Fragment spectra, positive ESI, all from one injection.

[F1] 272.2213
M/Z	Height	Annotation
57.070	0.041	C4H9+
86.060	0.076	C4H8NO+
90.055	1.000	C3H8NO2+
100.076	0.114	C5H10NO+
254.211	0.084	C15H28NO2+ loss of H2O
254.248	0.524
-> Tentatively the lipid FA 12:0 amide of alanine (C15H29NO3, [M+H]+). (p = 0.88). tR 304 s.

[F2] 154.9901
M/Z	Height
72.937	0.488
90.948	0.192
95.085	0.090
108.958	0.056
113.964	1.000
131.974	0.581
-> Reads as inorganic or metal-containing ion. (p = 0.80). tR 308 s.

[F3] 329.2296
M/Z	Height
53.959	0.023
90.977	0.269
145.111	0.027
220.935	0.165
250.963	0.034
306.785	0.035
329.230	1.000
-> The ion is C16H34NaO5+. Another ion of the same compound would help confirm this. tR 305 s.

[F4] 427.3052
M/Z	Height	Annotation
57.070	0.218	C4H9+
80.948	0.065
89.060	0.281
90.977	0.078
101.060	1.000	C5H9O2+
101.952	0.050
102.063	0.070
121.065	0.232	C8H9O+
133.086	0.127
165.092	0.138	C10H13O2+
183.855	0.065
309.748	0.061
375.666	0.057
-> Ion formula probably C24H43O6+. (p = 0.51). tR 278 s.
Chance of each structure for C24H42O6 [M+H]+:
CC(C)(C)CC(C)(C)c1ccc(OCCOCCOCCOCCOCCO)cc1: 44%
something else: 56%

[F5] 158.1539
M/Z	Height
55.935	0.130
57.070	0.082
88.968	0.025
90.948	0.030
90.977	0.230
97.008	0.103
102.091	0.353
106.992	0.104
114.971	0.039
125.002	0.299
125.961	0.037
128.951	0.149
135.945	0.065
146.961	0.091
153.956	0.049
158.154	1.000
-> Ion C9H20NO+, likely [M+H]+ of C9H19NO; structure open. tR 286 s.

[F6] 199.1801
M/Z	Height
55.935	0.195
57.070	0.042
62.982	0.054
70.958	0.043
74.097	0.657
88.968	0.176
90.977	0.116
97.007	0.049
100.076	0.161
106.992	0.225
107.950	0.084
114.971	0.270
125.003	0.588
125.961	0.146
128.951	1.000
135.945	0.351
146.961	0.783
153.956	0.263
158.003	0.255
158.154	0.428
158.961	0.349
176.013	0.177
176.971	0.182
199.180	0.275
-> Ion formula probably C11H23N2O+. Another ion of the same compound would help confirm this. Much of the strong signal is not assigned to this ion. tR 286 s.

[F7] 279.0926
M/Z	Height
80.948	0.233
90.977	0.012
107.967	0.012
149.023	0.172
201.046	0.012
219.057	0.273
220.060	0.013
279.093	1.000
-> The ion is C18H16OP+. tR 288 s.

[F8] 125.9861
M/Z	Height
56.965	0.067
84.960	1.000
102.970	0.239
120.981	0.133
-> Reads as calcium adduct ion (CaC3H4NO2+). (p = 0.65). tR 289 s.

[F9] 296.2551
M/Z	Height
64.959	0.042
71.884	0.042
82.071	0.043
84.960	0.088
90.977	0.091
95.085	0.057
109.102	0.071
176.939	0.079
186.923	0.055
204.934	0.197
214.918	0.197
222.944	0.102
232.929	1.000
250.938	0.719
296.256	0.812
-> Reads as inorganic or metal-containing ion. (p = 0.80). tR 299 s.

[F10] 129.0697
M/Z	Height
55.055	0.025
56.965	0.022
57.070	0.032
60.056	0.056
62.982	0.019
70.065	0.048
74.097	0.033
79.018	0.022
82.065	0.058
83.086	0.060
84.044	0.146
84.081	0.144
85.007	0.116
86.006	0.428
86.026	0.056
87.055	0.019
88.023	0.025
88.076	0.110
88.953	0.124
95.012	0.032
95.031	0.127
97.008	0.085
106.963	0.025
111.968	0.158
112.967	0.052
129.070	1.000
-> No confident match or formula. tR 297 s.

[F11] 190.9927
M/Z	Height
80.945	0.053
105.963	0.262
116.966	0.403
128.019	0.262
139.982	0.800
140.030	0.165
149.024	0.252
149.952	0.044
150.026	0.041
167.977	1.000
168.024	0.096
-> Reads as inorganic or metal-containing ion. (p = 0.80). tR 289 s.

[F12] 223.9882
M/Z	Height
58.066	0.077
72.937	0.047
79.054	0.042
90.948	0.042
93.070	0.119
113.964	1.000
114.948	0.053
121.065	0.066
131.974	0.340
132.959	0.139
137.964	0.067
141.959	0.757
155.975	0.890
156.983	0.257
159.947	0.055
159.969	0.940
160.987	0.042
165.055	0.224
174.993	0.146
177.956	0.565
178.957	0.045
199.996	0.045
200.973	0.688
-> Reads as inorganic or metal-containing ion. (p = 0.80). tR 279 s.

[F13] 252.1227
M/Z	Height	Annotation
59.050	0.035	C3H7O+
70.064	0.030
80.948	0.272
163.884	0.031
179.819	0.031
196.060	0.703	C9H10NO4+ loss of C4H8
224.092	0.580	C11H14NO4+ loss of C2H4
252.123	1.000	precursor
-> [M+H]+ of C13H17NO4, probably CCOC(=O)c1cc(C(=O)OCC)c(C)nc1C. (p = 0.73). tR 299 s.
Chance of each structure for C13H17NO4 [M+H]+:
CCOC(=O)c1cc(C(=O)OCC)c(C)nc1C: 73%
something else: 27%

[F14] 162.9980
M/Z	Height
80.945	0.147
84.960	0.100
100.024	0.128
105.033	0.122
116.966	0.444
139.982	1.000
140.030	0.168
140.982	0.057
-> Reads as inorganic or metal-containing ion. (p = 0.80). tR 282 s.

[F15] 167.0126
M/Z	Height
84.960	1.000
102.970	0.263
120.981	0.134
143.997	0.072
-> Reads as inorganic or metal-containing ion. (p = 0.80). tR 276 s.

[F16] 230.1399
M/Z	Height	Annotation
57.070	0.028	C4H9+
112.050	0.038
121.101	0.031	C9H13+
148.086	0.112	C8H10N3+ loss of C4H6N2
212.935	0.033
230.140	1.000	precursor
-> Ion C12H16N5+, likely [M+H]+ of C12H15N5; structure open. This scan alone may not settle the call. (p = 0.87). tR 307 s.
Chance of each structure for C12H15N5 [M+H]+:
Cc1cc(Nc2cc(C)nc(C)n2)nc(C)n1: 29%
something else: 71%

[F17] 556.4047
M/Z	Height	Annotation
59.050	1.000	C3H7O+
80.948	0.073
90.977	0.195
93.022	0.048
115.075	0.230	C6H11O2+
117.091	0.462	C6H13O2+
119.991	0.043
175.133	0.149	C9H19O3+
216.923	0.097
231.164	0.053
353.059	0.044
-> Ion C27H58NO10+, likely [M+NH4]+ of C27H54O10; structure open. Likely class: Organooxygen compounds. This scan alone may not settle the call. (p = 0.89). tR 301 s.
Chance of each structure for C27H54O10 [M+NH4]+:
CC(O)COC(C)COC(C)COC(C)COC(C)COC(C)COC(C)COC(C)COCC1CO1 (in silico): 10%
CC(CO)OCC(C)OCC(C)OCC(C)OCC(C)OCC(C)OCC(C)OCC(C)OCC1CO1 (in silico): 3%
something else: 87%

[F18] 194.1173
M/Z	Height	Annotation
58.066	0.152	C3H8N+
89.060	0.036
135.044	0.481	C8H7O2+ loss of C3H9N
136.047	0.020
154.122	0.035
194.117	1.000	precursor
-> [M]+ of C11H16NO2; best candidate, uncertain: (4-carboxyphenyl)methyl-trimethylazanium, C[N+](C)(C)Cc1ccc(C(=O)O)cc1. (p = 0.57). tR 293 s.
Chance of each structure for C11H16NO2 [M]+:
(4-carboxyphenyl)methyl-trimethylazanium, C[N+](C)(C)Cc1ccc(C(=O)O)cc1: 57%
(3-carboxyphenyl)methyl-trimethylazanium, C[N+](C)(C)Cc1cccc(C(=O)O)c1: 6%
something else: 37%

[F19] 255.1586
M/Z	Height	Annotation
57.070	0.128	C4H9+
80.948	0.040
83.086	0.042	C6H11+
84.960	0.056
89.060	0.045
95.086	0.068	C7H11+
107.086	0.041	C8H11+
109.101	0.158	C8H13+
125.096	0.059	C8H13O+
137.096	0.068	C9H13O+
139.075	0.225	C8H11O2+
149.133	0.064	C11H17+
151.148	0.173	C11H19+
195.138	1.000	C12H19O2+ loss of C2H4O2
204.933	0.116
232.928	0.279
250.938	0.179
255.159	0.107	precursor
-> Ion C14H23O4+, likely [M+H]+ of C14H22O4; structure open. (p = 0.89). tR 282 s.

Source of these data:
Mass spectrometer: Q Exactive
Sample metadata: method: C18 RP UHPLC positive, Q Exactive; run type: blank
Dataset: Neurogerm Core buffer-stored samples.
